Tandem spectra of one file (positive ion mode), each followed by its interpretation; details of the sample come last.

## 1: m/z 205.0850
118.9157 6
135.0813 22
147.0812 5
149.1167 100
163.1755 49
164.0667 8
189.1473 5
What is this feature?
Low-mass fragments fit 135.0813 C9H11O+. Retention 81.6 min.

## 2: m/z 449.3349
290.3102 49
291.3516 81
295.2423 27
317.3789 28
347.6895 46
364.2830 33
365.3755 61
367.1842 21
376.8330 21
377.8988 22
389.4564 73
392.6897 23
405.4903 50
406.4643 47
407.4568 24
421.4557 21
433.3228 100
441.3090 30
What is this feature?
Tentative composition C26H45N2O4+. A better scan would help confirm this. Much of the strong signal is not assigned to this ion. Retention 81.6 min.

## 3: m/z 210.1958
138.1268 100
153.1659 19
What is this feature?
C12H24N3+; most likely C12H23N3 as [M+H]+. No structure assigned. A better scan would help confirm this. Retention 79.0 min.
Peak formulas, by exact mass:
  138.1268 C9H16N+

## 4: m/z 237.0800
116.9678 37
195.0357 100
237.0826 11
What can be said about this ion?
Likely calcium adduct ion: CaC8H21O3S+. Retention 81.6 min.

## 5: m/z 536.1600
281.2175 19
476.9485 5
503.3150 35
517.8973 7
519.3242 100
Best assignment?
Likely siloxane background ion. A better scan would help confirm this. Retention 78.8 min.

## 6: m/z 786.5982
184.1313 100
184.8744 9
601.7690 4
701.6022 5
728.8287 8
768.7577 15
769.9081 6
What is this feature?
Tentative composition C44H85NO8P+. Much of the strong signal is not assigned to this ion. Retention 79.9 min.

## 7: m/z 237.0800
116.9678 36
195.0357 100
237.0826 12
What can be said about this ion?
Likely calcium adduct ion: CaC8H21O3S+. Retention 78.5 min.

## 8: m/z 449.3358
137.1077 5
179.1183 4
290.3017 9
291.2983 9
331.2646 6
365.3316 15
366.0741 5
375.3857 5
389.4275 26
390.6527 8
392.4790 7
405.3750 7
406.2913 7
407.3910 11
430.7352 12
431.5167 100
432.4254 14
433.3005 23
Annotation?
Tentative composition C26H45N2O4+. A better scan would help confirm this. Much of the strong signal is not assigned to this ion. Retention 78.6 min.

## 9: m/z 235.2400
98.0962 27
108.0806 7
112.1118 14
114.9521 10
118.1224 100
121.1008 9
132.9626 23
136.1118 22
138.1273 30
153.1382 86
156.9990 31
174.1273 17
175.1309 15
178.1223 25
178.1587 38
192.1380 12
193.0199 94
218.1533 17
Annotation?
The ion at 118.1224 would be the monomer if this is a proton-bound dimer. Low-mass fragments fit 121.1008 C9H13+. Retention 81.1 min.

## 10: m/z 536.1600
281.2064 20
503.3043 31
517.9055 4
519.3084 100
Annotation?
Likely siloxane background ion. A better scan would help confirm this. Retention 79.8 min.

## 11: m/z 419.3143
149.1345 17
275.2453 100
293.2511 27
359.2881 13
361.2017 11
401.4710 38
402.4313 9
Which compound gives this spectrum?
Tentative composition C26H43O4+. Much of the strong signal is not assigned to this ion. Retention 80.6 min.

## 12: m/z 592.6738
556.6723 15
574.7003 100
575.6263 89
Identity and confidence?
Tentative composition C41H86N+. Retention 80.0 min.

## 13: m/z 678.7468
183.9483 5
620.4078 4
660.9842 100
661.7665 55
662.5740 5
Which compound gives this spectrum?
Likely inorganic or metal-containing ion. A better scan would help confirm this. Retention 80.0 min.

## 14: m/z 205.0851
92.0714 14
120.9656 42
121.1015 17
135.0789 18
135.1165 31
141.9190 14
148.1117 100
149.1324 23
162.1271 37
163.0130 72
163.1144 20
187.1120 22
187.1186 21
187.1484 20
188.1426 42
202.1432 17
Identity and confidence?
Tentative composition C12H13O3+. This spectrum alone may not be enough to confirm it. Retention 79.4 min.

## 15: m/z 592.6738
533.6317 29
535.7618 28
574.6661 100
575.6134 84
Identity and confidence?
Tentative composition C41H86N+. Retention 78.9 min.

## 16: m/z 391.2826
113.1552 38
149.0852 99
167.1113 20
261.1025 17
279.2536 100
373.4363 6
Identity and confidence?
Tentative composition C24H39O4+. A better scan would help confirm this. Much of the strong signal is not assigned to this ion. Retention 81.7 min.

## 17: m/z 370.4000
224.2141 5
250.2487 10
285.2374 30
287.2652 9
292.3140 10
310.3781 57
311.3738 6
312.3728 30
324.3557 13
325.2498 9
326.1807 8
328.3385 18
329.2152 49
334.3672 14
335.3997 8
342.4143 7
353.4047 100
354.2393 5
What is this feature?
Tentative composition C24H52NO+. A better scan would help confirm this. Much of the strong signal is not assigned to this ion. Retention 79.2 min.

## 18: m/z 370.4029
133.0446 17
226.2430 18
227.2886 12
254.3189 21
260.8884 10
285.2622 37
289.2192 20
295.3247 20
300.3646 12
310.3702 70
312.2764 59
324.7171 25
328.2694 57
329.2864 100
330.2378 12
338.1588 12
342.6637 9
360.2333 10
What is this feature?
Tentative composition C24H52NO+. A better scan would help confirm this. Retention 81.3 min.

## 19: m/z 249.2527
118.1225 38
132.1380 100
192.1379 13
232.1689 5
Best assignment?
Low-mass fragments fit 132.1380 C7H18NO+, 118.1225 C6H16NO+. Retention 81.8 min.

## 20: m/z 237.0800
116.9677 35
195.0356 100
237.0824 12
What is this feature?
Likely calcium adduct ion: CaC8H21O3S+. Retention 80.6 min.

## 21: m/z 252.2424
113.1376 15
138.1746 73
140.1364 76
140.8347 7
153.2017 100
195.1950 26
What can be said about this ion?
The ion is C15H30N3+. A better scan would help confirm this. Much of the strong signal is not assigned to this ion. Retention 79.8 min.

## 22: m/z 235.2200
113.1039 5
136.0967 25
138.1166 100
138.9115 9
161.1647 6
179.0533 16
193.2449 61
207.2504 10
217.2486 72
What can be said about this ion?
Not annotated. Retention 80.1 min.

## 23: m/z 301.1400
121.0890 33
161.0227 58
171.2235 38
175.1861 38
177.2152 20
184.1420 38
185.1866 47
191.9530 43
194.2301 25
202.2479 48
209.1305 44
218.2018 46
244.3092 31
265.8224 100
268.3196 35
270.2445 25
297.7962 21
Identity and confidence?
Tentative composition C16H22NaO4+. Another ion of the same compound would help confirm this. Retention 78.7 min.

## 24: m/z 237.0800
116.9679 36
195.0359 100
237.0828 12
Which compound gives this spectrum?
Likely calcium adduct ion: CaC8H21O3S+. Retention 79.6 min.

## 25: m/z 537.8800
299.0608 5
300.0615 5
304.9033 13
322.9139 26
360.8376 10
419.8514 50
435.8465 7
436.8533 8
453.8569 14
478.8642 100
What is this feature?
Likely inorganic or metal-containing ion. Retention 80.6 min.

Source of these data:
Species: Homo sapiens
Mass spectrometer: LTQ Orbitrap Velos
Sample metadata: method: lipidomics LC-MS/MS positive mode, HSS T3 column, LTQ Orbitrap Velos; material: primary human airway epithelial cells; time: 0 h; treatment: mock infection
Title: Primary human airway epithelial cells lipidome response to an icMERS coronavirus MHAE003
